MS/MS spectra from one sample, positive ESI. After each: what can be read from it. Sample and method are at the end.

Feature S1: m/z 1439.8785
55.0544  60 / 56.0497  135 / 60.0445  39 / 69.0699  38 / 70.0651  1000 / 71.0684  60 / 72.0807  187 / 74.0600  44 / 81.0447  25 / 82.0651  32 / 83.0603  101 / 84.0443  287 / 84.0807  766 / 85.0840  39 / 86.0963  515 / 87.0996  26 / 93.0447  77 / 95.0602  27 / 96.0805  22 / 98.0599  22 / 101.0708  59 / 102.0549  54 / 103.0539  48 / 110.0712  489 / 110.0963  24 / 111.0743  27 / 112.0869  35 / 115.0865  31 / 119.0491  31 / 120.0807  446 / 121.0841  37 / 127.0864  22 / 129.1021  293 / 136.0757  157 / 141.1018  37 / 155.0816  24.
Low-mass fragments fit 136.0757 C8H10NO+, 129.1021 C6H13N2O+, 120.0807 C8H10N+, 110.0712 C5H8N3+, 102.0549 C4H8NO2+, 101.0708 C4H9N2O+, 93.0447 C5H5N2+, 86.0963 C5H12N+, 84.0807 C5H10N+, 84.0443 C4H6NO+, 83.0603 C4H7N2+, 72.0807 C4H10N+, 70.0651 C4H8N+, 56.0497 C3H6N+, 55.0544 C4H7+. RT 296 s.

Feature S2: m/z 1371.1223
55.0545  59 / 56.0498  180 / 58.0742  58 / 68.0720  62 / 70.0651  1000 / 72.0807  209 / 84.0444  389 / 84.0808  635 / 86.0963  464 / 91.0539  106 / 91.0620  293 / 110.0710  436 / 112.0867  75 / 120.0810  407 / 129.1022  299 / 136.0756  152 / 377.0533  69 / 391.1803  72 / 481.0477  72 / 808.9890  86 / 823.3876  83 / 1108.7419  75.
Low-mass fragments fit 136.0756 C8H10NO+, 129.1022 C6H13N2O+, 120.0810 C8H10N+, 112.0867 C5H10N3+, 110.0710 C5H8N3+, 91.0539 C7H7+, 86.0963 C5H12N+, 84.0808 C5H10N+, 84.0444 C4H6NO+, 72.0807 C4H10N+, 70.0651 C4H8N+, 56.0498 C3H6N+, 55.0545 C4H7+. RT 297 s.

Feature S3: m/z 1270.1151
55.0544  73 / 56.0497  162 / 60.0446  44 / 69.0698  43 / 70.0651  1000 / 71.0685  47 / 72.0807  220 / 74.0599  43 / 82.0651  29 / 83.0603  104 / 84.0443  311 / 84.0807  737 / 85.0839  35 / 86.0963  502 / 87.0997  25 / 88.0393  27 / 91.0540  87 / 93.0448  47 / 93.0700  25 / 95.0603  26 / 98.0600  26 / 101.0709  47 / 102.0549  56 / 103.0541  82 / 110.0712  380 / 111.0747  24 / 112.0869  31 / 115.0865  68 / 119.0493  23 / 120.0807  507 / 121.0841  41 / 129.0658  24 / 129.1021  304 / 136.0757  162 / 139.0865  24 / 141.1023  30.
Low-mass fragments fit 136.0757 C8H10NO+, 129.1021 C6H13N2O+, 120.0807 C8H10N+, 115.0865 C5H11N2O+, 110.0712 C5H8N3+, 103.0541 C8H7+, 102.0549 C4H8NO2+, 91.0540 C7H7+, 86.0963 C5H12N+, 84.0807 C5H10N+, 84.0443 C4H6NO+, 83.0603 C4H7N2+, 72.0807 C4H10N+, 70.0651 C4H8N+, 56.0497 C3H6N+, 55.0544 C4H7+. RT 296 s.

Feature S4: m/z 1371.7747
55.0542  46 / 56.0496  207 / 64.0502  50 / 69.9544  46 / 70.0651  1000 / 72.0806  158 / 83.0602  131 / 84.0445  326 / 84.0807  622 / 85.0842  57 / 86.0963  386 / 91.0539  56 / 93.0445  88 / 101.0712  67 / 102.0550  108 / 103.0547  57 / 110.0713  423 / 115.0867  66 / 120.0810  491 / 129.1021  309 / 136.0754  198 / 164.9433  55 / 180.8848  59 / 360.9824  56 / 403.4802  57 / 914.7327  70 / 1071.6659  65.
Low-mass fragments fit 136.0754 C8H10NO+, 129.1021 C6H13N2O+, 120.0810 C8H10N+, 115.0867 C5H11N2O+, 110.0713 C5H8N3+, 103.0547 C8H7+, 102.0550 C4H8NO2+, 101.0712 C4H9N2O+, 93.0445 C5H5N2+, 91.0539 C7H7+, 86.0963 C5H12N+, 84.0807 C5H10N+, 84.0445 C4H6NO+, 83.0602 C4H7N2+, 72.0806 C4H10N+, 70.0651 C4H8N+, 56.0496 C3H6N+. RT 299 s.

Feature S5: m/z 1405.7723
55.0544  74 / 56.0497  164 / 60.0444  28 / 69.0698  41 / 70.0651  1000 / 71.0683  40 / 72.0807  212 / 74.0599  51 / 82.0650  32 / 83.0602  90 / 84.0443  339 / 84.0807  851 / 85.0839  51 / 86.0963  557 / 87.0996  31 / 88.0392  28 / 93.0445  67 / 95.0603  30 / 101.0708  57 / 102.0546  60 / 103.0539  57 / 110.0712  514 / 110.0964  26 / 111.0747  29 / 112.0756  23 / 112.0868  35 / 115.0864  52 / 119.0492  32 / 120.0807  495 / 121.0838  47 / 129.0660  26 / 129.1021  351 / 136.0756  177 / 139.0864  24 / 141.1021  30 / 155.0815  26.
Low-mass fragments fit 136.0756 C8H10NO+, 129.1021 C6H13N2O+, 120.0807 C8H10N+, 115.0864 C5H11N2O+, 110.0712 C5H8N3+, 103.0539 C8H7+, 102.0546 C4H8NO2+, 101.0708 C4H9N2O+, 93.0445 C5H5N2+, 86.0963 C5H12N+, 84.0807 C5H10N+, 84.0443 C4H6NO+, 83.0602 C4H7N2+, 74.0599 C3H8NO+, 72.0807 C4H10N+, 70.0651 C4H8N+, 56.0497 C3H6N+, 55.0544 C4H7+. RT 298 s.

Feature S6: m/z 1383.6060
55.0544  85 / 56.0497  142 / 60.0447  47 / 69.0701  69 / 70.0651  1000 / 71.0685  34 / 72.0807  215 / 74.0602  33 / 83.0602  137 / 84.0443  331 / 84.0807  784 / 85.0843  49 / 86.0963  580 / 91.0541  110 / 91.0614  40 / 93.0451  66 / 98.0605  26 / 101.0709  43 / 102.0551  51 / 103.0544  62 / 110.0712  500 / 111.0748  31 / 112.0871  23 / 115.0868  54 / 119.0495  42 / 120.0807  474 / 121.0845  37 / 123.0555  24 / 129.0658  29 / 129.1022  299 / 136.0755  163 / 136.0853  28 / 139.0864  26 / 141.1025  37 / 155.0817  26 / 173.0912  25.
Low-mass fragments fit 136.0755 C8H10NO+, 129.1022 C6H13N2O+, 120.0807 C8H10N+, 115.0868 C5H11N2O+, 110.0712 C5H8N3+, 103.0544 C8H7+, 102.0551 C4H8NO2+, 93.0451 C5H5N2+, 91.0541 C7H7+, 86.0963 C5H12N+, 84.0807 C5H10N+, 84.0443 C4H6NO+, 83.0602 C4H7N2+, 72.0807 C4H10N+, 70.0651 C4H8N+, 69.0701 C5H9+, 56.0497 C3H6N+, 55.0544 C4H7+. RT 297 s.

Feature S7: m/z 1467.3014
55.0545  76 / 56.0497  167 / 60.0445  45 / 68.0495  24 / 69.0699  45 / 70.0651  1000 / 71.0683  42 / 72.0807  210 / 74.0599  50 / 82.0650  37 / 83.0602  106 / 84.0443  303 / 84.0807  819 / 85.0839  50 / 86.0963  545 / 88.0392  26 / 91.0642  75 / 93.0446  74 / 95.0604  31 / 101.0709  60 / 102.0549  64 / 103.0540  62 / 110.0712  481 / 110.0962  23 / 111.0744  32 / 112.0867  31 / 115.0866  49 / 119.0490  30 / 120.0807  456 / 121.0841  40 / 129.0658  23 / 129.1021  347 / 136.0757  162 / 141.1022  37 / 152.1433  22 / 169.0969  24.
Low-mass fragments fit 136.0757 C8H10NO+, 129.1021 C6H13N2O+, 120.0807 C8H10N+, 110.0712 C5H8N3+, 103.0540 C8H7+, 102.0549 C4H8NO2+, 101.0709 C4H9N2O+, 93.0446 C5H5N2+, 86.0963 C5H12N+, 84.0807 C5H10N+, 84.0443 C4H6NO+, 83.0602 C4H7N2+, 74.0599 C3H8NO+, 72.0807 C4H10N+, 70.0651 C4H8N+, 56.0497 C3H6N+, 55.0545 C4H7+. RT 298 s.

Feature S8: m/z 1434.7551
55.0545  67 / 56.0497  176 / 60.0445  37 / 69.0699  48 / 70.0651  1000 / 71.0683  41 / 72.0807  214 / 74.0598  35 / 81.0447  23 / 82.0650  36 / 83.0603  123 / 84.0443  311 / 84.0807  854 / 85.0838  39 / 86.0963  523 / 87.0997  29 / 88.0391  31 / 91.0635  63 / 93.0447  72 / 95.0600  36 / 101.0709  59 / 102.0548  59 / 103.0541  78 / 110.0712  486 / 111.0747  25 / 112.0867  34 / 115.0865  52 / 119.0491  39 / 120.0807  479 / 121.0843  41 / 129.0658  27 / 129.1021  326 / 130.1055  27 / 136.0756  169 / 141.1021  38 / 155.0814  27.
Low-mass fragments fit 136.0756 C8H10NO+, 129.1021 C6H13N2O+, 120.0807 C8H10N+, 115.0865 C5H11N2O+, 110.0712 C5H8N3+, 103.0541 C8H7+, 102.0548 C4H8NO2+, 101.0709 C4H9N2O+, 93.0447 C5H5N2+, 86.0963 C5H12N+, 84.0807 C5H10N+, 84.0443 C4H6NO+, 83.0603 C4H7N2+, 72.0807 C4H10N+, 70.0651 C4H8N+, 56.0497 C3H6N+, 55.0545 C4H7+. RT 299 s.

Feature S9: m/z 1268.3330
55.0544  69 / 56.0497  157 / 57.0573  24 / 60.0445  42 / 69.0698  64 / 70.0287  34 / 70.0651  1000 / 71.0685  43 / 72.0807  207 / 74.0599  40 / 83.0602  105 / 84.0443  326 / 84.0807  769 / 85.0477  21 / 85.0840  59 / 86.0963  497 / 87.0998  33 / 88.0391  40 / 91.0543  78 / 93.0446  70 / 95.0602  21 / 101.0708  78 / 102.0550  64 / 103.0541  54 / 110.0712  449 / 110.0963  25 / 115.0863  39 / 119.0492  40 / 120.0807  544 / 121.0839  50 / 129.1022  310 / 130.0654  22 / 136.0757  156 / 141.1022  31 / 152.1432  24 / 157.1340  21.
Low-mass fragments fit 136.0757 C8H10NO+, 129.1022 C6H13N2O+, 120.0807 C8H10N+, 110.0712 C5H8N3+, 103.0541 C8H7+, 102.0550 C4H8NO2+, 101.0708 C4H9N2O+, 93.0446 C5H5N2+, 91.0543 C7H7+, 86.0963 C5H12N+, 84.0807 C5H10N+, 84.0443 C4H6NO+, 83.0602 C4H7N2+, 72.0807 C4H10N+, 70.0651 C4H8N+, 69.0698 C5H9+, 56.0497 C3H6N+, 55.0544 C4H7+. RT 299 s.

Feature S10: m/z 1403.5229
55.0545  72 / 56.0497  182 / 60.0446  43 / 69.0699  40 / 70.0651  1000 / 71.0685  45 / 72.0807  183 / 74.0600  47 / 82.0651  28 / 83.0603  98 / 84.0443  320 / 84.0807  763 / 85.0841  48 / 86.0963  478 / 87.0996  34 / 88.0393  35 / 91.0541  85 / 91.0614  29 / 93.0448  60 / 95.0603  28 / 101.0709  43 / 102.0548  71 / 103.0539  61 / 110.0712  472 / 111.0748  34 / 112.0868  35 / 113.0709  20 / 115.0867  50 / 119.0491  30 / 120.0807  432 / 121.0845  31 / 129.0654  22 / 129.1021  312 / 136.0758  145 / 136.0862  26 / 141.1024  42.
Low-mass fragments fit 136.0758 C8H10NO+, 129.1021 C6H13N2O+, 120.0807 C8H10N+, 110.0712 C5H8N3+, 103.0539 C8H7+, 102.0548 C4H8NO2+, 93.0448 C5H5N2+, 91.0541 C7H7+, 86.0963 C5H12N+, 84.0807 C5H10N+, 84.0443 C4H6NO+, 83.0603 C4H7N2+, 72.0807 C4H10N+, 70.0651 C4H8N+, 56.0497 C3H6N+, 55.0545 C4H7+. RT 297 s.

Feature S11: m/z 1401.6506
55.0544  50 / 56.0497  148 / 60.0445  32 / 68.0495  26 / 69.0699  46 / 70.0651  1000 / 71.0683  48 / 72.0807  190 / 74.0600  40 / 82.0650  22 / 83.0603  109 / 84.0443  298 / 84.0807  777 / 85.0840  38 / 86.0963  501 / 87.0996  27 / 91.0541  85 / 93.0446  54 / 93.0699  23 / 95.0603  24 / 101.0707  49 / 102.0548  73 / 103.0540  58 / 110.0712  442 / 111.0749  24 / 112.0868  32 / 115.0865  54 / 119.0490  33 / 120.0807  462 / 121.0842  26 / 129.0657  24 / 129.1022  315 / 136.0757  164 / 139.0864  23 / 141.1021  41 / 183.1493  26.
Low-mass fragments fit 136.0757 C8H10NO+, 129.1022 C6H13N2O+, 120.0807 C8H10N+, 115.0865 C5H11N2O+, 110.0712 C5H8N3+, 103.0540 C8H7+, 102.0548 C4H8NO2+, 93.0446 C5H5N2+, 91.0541 C7H7+, 86.0963 C5H12N+, 84.0807 C5H10N+, 84.0443 C4H6NO+, 83.0603 C4H7N2+, 72.0807 C4H10N+, 70.0651 C4H8N+, 56.0497 C3H6N+, 55.0544 C4H7+. RT 299 s.

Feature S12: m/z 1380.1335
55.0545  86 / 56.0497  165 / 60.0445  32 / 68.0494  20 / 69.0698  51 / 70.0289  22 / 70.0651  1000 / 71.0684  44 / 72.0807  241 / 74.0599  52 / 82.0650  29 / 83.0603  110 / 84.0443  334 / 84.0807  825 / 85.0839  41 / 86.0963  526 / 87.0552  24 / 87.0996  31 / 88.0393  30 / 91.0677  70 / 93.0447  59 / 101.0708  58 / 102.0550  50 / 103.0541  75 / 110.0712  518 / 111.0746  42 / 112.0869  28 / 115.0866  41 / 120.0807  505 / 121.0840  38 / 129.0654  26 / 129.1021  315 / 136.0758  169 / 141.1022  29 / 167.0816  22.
Low-mass fragments fit 136.0758 C8H10NO+, 129.1021 C6H13N2O+, 120.0807 C8H10N+, 110.0712 C5H8N3+, 103.0541 C8H7+, 101.0708 C4H9N2O+, 93.0447 C5H5N2+, 86.0963 C5H12N+, 84.0807 C5H10N+, 84.0443 C4H6NO+, 83.0603 C4H7N2+, 74.0599 C3H8NO+, 72.0807 C4H10N+, 70.0651 C4H8N+, 69.0698 C5H9+, 56.0497 C3H6N+, 55.0545 C4H7+. RT 296 s.

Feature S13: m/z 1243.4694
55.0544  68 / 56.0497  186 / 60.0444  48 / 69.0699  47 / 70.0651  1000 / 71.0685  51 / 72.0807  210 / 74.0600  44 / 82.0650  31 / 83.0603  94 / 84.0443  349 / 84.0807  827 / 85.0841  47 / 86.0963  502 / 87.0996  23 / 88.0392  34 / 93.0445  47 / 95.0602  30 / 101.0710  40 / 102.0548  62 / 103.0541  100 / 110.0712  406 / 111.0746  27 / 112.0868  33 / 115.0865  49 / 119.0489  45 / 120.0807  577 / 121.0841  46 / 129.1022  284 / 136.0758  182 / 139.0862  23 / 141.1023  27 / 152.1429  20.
Low-mass fragments fit 136.0758 C8H10NO+, 129.1022 C6H13N2O+, 120.0807 C8H10N+, 110.0712 C5H8N3+, 103.0541 C8H7+, 102.0548 C4H8NO2+, 86.0963 C5H12N+, 84.0807 C5H10N+, 84.0443 C4H6NO+, 83.0603 C4H7N2+, 72.0807 C4H10N+, 70.0651 C4H8N+, 56.0497 C3H6N+, 55.0544 C4H7+. RT 300 s.

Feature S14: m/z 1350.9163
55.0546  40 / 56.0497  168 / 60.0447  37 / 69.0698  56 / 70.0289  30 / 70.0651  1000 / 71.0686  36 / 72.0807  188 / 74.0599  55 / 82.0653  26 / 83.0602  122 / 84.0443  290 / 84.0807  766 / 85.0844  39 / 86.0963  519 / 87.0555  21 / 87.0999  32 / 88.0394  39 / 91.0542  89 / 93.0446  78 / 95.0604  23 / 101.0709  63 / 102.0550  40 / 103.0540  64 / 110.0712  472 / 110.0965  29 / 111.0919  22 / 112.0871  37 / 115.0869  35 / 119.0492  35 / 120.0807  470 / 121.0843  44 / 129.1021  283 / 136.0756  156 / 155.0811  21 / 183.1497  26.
Low-mass fragments fit 136.0756 C8H10NO+, 129.1021 C6H13N2O+, 120.0807 C8H10N+, 110.0712 C5H8N3+, 103.0540 C8H7+, 101.0709 C4H9N2O+, 93.0446 C5H5N2+, 91.0542 C7H7+, 86.0963 C5H12N+, 84.0807 C5H10N+, 84.0443 C4H6NO+, 83.0602 C4H7N2+, 74.0599 C3H8NO+, 72.0807 C4H10N+, 70.0651 C4H8N+, 69.0698 C5H9+, 56.0497 C3H6N+. RT 299 s.

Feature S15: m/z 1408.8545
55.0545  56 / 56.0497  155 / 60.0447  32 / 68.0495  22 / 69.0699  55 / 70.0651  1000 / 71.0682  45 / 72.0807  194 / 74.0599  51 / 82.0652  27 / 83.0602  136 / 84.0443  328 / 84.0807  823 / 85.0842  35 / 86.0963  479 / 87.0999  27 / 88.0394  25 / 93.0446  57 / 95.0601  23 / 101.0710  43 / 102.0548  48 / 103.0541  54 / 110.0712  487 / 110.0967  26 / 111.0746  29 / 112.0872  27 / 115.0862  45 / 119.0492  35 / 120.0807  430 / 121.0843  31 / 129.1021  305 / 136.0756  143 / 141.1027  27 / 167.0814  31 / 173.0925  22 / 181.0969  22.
Low-mass fragments fit 136.0756 C8H10NO+, 129.1021 C6H13N2O+, 120.0807 C8H10N+, 110.0712 C5H8N3+, 103.0541 C8H7+, 93.0446 C5H5N2+, 86.0963 C5H12N+, 84.0807 C5H10N+, 84.0443 C4H6NO+, 83.0602 C4H7N2+, 74.0599 C3H8NO+, 72.0807 C4H10N+, 70.0651 C4H8N+, 69.0699 C5H9+, 56.0497 C3H6N+, 55.0545 C4H7+. RT 297 s.

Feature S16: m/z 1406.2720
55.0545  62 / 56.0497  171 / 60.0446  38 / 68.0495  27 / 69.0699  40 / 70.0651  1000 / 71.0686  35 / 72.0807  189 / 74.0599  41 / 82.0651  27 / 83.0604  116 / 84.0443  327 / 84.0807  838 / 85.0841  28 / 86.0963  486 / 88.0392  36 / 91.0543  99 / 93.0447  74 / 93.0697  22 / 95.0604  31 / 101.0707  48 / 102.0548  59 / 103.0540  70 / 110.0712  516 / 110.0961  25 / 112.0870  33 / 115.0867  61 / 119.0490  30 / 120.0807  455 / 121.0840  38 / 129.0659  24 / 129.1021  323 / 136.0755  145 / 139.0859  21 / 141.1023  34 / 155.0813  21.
Low-mass fragments fit 136.0755 C8H10NO+, 129.1021 C6H13N2O+, 120.0807 C8H10N+, 115.0867 C5H11N2O+, 110.0712 C5H8N3+, 103.0540 C8H7+, 102.0548 C4H8NO2+, 93.0447 C5H5N2+, 91.0543 C7H7+, 86.0963 C5H12N+, 84.0807 C5H10N+, 84.0443 C4H6NO+, 83.0604 C4H7N2+, 72.0807 C4H10N+, 70.0651 C4H8N+, 56.0497 C3H6N+, 55.0545 C4H7+. RT 300 s.

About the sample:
Organism: Mus musculus
MS platform: Q Exactive
Material: blood serum
Extract: 70% methanol
Genotype: Baat knockout
Title: BAAT knockout mouse metabolome
Keywords: Mouse, bile acid, BAAT
